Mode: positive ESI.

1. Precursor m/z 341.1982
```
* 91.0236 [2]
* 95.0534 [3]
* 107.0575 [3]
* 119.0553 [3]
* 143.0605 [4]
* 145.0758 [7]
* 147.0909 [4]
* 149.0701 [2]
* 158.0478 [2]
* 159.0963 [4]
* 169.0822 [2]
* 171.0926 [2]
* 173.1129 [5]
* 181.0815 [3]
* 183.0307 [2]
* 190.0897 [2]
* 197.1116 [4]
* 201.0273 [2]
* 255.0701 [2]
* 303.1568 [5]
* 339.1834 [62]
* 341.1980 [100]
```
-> By mass alone: 145.0758 C9H9N2+, 143.0605 C9H7N2+. RT = 5.0 min

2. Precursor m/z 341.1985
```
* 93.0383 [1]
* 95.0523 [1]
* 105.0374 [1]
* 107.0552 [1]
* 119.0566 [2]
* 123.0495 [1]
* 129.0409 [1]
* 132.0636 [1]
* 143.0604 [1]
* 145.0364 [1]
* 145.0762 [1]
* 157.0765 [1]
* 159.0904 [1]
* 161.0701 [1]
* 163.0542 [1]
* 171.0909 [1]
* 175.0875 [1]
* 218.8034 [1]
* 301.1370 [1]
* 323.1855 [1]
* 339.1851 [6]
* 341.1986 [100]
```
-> By mass alone: 157.0765 C10H9N2+, 145.0762 C9H9N2+, 143.0604 C9H7N2+. RT = 4.7 min

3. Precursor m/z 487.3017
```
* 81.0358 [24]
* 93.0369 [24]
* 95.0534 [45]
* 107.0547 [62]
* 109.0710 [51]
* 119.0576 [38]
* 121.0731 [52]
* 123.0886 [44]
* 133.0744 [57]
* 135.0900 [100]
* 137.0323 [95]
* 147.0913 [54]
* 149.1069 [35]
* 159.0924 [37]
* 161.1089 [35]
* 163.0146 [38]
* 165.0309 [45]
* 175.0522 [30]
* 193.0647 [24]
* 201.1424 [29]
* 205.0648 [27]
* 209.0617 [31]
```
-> By mass alone: 149.1069 C9H13N2+, 147.0913 C9H11N2+. RT = 5.0 min

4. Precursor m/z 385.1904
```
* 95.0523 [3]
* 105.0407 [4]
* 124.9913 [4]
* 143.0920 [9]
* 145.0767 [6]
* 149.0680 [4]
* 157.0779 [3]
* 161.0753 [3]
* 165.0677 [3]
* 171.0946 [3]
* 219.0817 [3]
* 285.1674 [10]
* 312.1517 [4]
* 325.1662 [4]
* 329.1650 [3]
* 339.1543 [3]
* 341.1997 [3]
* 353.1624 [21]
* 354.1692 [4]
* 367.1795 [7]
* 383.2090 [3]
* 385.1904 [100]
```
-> Losses from the precursor: H2O to 367.1795, CH4O to 353.1624, CO2 to 341.1997. RT = 4.2 min

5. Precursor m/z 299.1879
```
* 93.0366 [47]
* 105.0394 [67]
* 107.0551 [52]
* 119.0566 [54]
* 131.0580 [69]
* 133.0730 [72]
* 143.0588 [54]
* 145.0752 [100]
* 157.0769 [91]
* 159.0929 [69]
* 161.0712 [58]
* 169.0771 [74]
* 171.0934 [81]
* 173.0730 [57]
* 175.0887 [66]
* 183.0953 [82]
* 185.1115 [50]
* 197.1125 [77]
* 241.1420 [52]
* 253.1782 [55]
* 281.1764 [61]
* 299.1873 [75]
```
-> Losses from the precursor: H2O to 281.1764. RT = 4.5 min

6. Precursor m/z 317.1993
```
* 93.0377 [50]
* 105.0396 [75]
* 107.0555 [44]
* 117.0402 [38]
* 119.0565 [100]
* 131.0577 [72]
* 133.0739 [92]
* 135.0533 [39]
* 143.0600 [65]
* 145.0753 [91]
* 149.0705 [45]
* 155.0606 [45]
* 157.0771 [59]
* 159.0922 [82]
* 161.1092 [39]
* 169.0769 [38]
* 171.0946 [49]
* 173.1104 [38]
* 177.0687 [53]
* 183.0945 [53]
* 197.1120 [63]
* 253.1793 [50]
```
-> By mass alone: 159.0922 C10H11N2+, 155.0606 C10H7N2+, 143.0600 C9H7N2+. RT = 4.1 min

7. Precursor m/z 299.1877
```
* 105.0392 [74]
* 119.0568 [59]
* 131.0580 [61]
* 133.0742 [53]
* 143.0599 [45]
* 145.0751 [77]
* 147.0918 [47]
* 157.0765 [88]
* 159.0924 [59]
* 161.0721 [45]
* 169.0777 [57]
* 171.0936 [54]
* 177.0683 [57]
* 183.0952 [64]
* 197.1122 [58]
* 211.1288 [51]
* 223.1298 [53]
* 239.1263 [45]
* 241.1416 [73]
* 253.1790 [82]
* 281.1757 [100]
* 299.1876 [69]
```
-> Losses from the precursor: H2O to 281.1757. By mass alone: 157.0765 C10H9N2+, 147.0918 C9H11N2+, 143.0599 C9H7N2+. RT = 4.5 min

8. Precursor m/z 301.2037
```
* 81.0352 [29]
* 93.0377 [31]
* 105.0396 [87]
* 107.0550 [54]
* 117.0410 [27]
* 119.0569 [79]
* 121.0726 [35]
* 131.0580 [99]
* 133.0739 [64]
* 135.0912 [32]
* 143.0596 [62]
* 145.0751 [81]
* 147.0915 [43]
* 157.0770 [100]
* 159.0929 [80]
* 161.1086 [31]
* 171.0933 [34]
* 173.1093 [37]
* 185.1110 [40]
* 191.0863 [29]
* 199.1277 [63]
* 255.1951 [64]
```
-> By mass alone: 147.0915 C9H11N2+. RT = 4.9 min

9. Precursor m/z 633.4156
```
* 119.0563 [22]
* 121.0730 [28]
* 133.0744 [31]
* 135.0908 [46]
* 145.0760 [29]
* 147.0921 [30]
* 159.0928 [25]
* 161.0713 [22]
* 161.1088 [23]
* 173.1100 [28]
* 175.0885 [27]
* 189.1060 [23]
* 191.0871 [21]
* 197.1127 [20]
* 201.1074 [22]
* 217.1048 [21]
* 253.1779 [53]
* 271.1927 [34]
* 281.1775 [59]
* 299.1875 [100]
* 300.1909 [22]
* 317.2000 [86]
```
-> Composition C40H57O6+; not identified further. Another ion of the same compound would help confirm this. Some main peaks are unassigned, so the spectrum may be mixed. RT = 4.8 min

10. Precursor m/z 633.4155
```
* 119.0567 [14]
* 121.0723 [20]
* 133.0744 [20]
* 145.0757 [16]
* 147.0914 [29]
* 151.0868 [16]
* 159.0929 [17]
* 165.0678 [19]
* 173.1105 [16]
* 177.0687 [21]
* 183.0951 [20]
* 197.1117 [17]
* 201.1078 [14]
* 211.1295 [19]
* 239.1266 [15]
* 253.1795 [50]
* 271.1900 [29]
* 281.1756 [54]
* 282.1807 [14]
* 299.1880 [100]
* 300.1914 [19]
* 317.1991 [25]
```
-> Tentative composition C40H57O6+. Another ion of the same compound would help confirm this. Some main peaks are unassigned, so the spectrum may be mixed. RT = 4.5 min

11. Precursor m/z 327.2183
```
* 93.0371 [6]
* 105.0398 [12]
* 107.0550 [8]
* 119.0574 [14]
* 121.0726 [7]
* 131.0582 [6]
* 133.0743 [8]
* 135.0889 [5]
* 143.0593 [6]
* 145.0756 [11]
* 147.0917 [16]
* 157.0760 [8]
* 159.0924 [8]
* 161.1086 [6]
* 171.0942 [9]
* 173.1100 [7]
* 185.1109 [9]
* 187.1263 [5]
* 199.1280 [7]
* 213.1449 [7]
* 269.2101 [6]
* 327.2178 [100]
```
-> By mass alone: 157.0760 C10H9N2+, 147.0917 C9H11N2+, 145.0756 C9H9N2+. RT = 5.0 min

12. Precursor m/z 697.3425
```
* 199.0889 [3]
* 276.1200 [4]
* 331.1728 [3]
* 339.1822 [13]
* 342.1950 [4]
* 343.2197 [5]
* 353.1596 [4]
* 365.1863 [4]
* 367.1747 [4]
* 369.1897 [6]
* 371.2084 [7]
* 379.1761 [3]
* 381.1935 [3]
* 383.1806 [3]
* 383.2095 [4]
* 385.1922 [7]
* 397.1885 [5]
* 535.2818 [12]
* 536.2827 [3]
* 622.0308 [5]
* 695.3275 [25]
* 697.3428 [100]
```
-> Not annotated. RT = 4.3 min

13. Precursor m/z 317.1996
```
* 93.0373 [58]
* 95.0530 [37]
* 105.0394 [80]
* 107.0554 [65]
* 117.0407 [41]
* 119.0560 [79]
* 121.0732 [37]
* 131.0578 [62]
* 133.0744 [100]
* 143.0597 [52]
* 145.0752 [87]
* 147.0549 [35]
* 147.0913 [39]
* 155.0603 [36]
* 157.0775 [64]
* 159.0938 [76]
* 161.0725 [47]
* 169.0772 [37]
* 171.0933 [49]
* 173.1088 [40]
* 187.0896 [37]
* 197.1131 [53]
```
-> By mass alone: 147.0913 C9H11N2+. RT = 4.2 min

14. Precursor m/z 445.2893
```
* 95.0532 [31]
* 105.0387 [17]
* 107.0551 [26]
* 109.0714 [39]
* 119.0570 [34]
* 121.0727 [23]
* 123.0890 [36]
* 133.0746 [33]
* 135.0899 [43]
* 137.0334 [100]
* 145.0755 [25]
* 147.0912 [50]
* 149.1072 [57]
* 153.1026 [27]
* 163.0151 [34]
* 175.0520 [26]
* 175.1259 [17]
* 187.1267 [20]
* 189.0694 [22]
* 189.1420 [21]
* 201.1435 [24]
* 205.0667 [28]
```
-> By mass alone: 153.1026 C8H13N2O+, 149.1072 C9H13N2+, 147.0912 C9H11N2+. RT = 4.2 min

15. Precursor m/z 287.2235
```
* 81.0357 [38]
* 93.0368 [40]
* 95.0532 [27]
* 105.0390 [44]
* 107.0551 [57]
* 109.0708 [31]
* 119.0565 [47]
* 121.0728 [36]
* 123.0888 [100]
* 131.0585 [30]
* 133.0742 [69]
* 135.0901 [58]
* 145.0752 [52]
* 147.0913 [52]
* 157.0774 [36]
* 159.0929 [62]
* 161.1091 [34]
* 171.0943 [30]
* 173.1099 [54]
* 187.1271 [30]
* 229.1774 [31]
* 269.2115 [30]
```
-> Losses from the precursor: H2O to 269.2115. By mass alone: 147.0913 C9H11N2+. RT = 5.1 min

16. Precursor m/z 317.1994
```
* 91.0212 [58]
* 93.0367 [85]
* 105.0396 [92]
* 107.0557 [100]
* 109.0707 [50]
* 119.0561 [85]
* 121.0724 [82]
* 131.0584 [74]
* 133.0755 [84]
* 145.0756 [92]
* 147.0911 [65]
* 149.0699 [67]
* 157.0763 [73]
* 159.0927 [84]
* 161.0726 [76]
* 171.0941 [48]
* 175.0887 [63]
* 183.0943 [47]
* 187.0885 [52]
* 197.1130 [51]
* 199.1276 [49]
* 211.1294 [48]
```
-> By mass alone: 157.0763 C10H9N2+, 145.0756 C9H9N2+, 133.0755 C8H9N2+. RT = 4.2 min

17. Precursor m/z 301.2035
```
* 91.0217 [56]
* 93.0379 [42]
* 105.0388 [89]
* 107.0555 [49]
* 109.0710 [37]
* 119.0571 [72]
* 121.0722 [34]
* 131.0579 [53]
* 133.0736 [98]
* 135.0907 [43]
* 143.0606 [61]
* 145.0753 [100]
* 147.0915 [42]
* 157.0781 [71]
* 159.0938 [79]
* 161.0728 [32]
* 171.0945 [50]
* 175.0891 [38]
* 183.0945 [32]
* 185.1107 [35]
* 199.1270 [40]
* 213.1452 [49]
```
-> By mass alone: 147.0915 C9H11N2+, 143.0606 C9H7N2+. RT = 5.0 min

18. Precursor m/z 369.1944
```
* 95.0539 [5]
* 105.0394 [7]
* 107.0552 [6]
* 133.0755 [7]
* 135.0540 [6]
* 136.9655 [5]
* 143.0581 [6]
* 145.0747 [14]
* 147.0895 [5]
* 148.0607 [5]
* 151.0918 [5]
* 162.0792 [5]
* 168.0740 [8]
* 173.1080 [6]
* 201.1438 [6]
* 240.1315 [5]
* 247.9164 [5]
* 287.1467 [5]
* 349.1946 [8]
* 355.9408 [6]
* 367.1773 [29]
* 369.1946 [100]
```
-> By mass alone: 148.0607 C5H10NO4+, 133.0755 C8H9N2+. RT = 4.8 min

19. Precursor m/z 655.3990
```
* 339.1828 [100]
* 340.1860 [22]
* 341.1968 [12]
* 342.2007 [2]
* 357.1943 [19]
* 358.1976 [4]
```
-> Composition C40H56NaO6+; not identified further. RT = 4.8 min

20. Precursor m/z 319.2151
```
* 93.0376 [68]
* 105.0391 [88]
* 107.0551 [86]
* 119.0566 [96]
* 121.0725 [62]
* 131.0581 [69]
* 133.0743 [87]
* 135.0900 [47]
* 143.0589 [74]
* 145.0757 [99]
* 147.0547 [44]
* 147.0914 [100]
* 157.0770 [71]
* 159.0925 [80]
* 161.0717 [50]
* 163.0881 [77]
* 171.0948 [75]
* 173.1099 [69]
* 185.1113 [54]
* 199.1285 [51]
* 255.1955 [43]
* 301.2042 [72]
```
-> Losses from the precursor: H2O to 301.2042. By mass alone: 147.0914 C9H11N2+, 145.0757 C9H9N2+. RT = 4.6 min

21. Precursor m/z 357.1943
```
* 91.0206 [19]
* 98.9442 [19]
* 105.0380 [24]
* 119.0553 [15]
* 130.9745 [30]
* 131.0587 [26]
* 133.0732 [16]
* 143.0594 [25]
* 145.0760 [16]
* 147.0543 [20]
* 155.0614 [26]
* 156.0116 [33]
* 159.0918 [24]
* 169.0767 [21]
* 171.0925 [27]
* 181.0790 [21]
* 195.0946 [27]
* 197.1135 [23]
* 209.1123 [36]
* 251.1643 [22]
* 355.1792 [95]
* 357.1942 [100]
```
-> By mass alone: 159.0918 C10H11N2+, 145.0760 C9H9N2+. RT = 4.2 min

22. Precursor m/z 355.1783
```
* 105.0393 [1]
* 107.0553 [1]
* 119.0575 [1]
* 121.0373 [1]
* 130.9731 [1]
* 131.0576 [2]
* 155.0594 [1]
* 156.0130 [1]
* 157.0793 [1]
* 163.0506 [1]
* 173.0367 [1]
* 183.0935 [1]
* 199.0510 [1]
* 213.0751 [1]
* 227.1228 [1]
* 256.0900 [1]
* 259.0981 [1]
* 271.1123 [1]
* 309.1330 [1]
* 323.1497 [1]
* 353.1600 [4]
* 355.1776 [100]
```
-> Unknown. RT = 4.3 min

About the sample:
Organism or sample type: Lobophytum sp.
Mass spectrometer: maXis
Sample metadata: material: soft coral extract
Project: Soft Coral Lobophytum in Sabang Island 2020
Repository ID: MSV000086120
